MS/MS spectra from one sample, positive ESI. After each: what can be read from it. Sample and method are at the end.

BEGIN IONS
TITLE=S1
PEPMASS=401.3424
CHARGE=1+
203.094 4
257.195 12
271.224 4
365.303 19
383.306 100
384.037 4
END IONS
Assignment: The ion is C27H45O2+. A better scan would help confirm this. Much of the strong signal is not assigned to this ion. tR 11.7 min.

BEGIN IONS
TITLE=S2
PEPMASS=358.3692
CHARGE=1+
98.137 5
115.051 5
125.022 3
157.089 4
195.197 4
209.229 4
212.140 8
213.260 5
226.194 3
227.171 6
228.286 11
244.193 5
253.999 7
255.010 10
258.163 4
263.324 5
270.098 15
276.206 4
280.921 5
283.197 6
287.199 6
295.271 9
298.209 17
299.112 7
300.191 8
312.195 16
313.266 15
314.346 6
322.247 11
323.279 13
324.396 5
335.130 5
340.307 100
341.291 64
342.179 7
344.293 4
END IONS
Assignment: Best ion formula, uncertain: C22H48NO2+. Much of the strong signal is not assigned to this ion. tR 11.6 min.

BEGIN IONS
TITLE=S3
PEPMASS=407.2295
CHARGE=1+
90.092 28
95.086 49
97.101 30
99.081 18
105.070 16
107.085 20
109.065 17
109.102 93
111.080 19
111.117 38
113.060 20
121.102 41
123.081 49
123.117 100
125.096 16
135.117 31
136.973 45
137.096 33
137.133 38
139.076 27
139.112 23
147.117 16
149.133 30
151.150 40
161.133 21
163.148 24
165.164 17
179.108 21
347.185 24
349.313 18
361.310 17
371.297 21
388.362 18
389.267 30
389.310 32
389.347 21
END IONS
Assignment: C20H39O4S2+; most likely C20H38O4S2 as [M+H]+. No structure assigned. A better scan would help confirm this. Estimated probability 0.72. tR 11.7 min.
Assigned peaks: 179.108 = C11H15O2+; 165.164 = C12H21+; 163.148 = C12H19+; 161.133 = C12H17+; 151.150 = C11H19+; 149.133 = C11H17+; 147.117 = C11H15+; 139.112 = C9H15O+; 139.076 = C8H11O2+; 137.133 = C10H17+; 137.096 = C9H13O+; 136.973 = C3H5O2S2+; 135.117 = C10H15+; 125.096 = C8H13O+; 123.117 = C9H15+; 123.081 = C8H11O+; 121.102 = C9H13+; 113.060 = C6H9O2+; 111.117 = C8H15+; 111.080 = C7H11O+; 109.102 = C8H13+; 109.065 = C7H9O+; 107.085 = C8H11+; 105.070 = C8H9+; 99.081 = C6H11O+; 97.101 = C7H13+; 95.086 = C7H11+

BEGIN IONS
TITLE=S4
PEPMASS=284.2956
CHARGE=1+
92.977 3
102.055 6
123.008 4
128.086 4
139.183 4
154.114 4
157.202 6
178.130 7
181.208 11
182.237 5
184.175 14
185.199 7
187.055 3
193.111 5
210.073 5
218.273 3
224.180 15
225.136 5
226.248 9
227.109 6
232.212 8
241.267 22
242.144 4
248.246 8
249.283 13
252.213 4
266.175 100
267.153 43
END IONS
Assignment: Best ion formula, uncertain: C18H38NO+. Much of the strong signal is not assigned to this ion. tR 11.7 min.

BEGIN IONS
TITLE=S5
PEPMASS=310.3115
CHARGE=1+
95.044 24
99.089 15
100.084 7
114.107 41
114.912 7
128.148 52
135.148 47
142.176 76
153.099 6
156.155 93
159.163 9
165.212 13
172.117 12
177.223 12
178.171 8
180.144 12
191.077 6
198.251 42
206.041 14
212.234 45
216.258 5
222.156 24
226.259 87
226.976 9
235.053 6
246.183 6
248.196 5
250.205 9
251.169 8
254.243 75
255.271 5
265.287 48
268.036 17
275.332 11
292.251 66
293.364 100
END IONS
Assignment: Best ion formula, uncertain: C20H40NO+. A better scan would help confirm this. Much of the strong signal is not assigned to this ion. tR 11.6 min.

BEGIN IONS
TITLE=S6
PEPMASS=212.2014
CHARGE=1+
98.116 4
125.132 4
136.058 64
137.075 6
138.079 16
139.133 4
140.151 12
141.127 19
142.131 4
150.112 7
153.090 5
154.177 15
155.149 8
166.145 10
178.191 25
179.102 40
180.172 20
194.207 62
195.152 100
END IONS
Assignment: Best ion formula, uncertain: C13H26NO+. A better scan would help confirm this. Much of the strong signal is not assigned to this ion. tR 11.7 min.

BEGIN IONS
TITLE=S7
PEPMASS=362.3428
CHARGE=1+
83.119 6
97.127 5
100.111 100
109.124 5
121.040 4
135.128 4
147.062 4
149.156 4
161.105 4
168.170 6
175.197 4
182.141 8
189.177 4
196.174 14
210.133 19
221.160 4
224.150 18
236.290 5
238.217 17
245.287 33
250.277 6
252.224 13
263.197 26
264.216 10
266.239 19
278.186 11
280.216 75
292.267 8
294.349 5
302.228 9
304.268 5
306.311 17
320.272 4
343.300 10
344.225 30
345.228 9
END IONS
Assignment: C24H44NO+; most likely C24H43NO as [M+H]+. No structure assigned. Much of the strong signal is not assigned to this ion. tR 11.7 min.

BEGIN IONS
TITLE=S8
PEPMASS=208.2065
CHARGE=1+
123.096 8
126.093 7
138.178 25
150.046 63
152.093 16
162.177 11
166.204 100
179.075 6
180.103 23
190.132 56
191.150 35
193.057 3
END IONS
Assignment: Best ion formula, uncertain: C14H26N+. Much of the strong signal is not assigned to this ion. tR 11.7 min.

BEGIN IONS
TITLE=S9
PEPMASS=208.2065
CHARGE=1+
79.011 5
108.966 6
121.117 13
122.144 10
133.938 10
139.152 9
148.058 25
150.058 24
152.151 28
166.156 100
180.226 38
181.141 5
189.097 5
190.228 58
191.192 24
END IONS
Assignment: Best ion formula, uncertain: C14H26N+. A better scan would help confirm this. Much of the strong signal is not assigned to this ion. tR 11.8 min.

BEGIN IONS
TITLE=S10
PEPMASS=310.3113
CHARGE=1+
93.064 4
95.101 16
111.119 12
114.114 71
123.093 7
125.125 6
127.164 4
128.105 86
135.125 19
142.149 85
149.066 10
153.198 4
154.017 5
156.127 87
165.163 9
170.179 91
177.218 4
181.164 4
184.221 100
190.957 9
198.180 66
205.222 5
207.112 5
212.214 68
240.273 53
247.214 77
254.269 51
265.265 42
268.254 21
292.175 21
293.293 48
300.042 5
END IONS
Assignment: Best ion formula, uncertain: C20H40NO+. Much of the strong signal is not assigned to this ion. tR 11.9 min.

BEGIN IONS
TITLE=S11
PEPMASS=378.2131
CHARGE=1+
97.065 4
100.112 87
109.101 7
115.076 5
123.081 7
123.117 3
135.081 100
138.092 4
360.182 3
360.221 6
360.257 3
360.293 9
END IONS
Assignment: Candidate ion formulas, none certain: C17H32NO8+ (score 0.70, explains 78%). Assuming C17H32NO8+: fragment formulas: 135.081 C9H11O+, 123.081 C8H11O+, 115.076 C6H11O2+, 109.101 C8H13+. tR 11.8 min.

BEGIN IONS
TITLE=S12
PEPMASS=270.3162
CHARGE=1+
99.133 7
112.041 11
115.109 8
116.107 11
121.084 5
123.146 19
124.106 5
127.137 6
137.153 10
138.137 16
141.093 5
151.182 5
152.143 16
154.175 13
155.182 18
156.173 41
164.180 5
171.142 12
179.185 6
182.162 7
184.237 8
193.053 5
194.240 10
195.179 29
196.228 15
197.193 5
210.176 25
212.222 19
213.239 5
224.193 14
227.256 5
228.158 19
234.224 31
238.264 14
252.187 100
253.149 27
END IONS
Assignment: Best ion formula, uncertain: C18H40N+. Much of the strong signal is not assigned to this ion. tR 11.7 min.

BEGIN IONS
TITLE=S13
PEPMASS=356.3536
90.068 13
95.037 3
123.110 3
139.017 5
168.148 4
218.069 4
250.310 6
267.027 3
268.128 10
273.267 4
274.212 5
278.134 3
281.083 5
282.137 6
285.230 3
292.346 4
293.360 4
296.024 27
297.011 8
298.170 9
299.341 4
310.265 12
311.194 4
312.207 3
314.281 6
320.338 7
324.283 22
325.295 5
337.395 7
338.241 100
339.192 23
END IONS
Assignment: Best ion formula, uncertain: C22H46NO2+. Much of the strong signal is not assigned to this ion. tR 11.6 min.

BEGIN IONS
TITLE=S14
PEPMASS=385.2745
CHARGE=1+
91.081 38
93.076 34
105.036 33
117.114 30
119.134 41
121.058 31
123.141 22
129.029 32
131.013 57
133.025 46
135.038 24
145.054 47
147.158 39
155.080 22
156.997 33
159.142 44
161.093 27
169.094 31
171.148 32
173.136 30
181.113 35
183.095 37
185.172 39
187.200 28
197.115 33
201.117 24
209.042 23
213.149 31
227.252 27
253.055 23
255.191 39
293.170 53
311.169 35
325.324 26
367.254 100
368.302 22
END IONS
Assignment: The ion is C25H37O3+. A better scan would help confirm this. Much of the strong signal is not assigned to this ion. tR 11.9 min.

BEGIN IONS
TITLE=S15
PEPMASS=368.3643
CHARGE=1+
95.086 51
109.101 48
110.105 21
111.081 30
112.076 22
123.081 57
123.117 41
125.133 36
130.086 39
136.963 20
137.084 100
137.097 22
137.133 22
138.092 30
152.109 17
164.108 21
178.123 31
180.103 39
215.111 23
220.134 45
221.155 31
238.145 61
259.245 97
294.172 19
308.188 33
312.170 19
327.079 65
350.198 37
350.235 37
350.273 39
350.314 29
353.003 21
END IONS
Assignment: Small ions: 164.108 C10H14NO+, 138.092 C8H12NO+, 137.133 C10H17+, 137.097 C9H13O+, 125.133 C9H17+, 123.117 C9H15+, 123.081 C8H11O+, 111.081 C7H11O+, 109.101 C8H13+, 95.086 C7H11+. tR 11.9 min.

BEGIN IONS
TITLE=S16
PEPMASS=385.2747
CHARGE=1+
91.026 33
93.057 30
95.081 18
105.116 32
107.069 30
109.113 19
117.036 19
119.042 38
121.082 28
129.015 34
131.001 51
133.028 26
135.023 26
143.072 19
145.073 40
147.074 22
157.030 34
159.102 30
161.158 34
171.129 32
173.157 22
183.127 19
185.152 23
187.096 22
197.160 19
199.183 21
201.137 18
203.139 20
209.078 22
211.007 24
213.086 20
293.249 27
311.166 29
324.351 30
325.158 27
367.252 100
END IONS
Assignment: Best ion formula, uncertain: C25H37O3+. Much of the strong signal is not assigned to this ion. tR 11.7 min.

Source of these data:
Organism: Homo sapiens
MS platform: LTQ Orbitrap Velos
Preparation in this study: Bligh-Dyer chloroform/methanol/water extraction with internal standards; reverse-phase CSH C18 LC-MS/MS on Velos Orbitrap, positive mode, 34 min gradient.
Material: cells
Treatment: SARS-CoV-2 infection (USA-WA1/2020)
Strain: HEK293T-ACE2
Time: 24 h
Dataset: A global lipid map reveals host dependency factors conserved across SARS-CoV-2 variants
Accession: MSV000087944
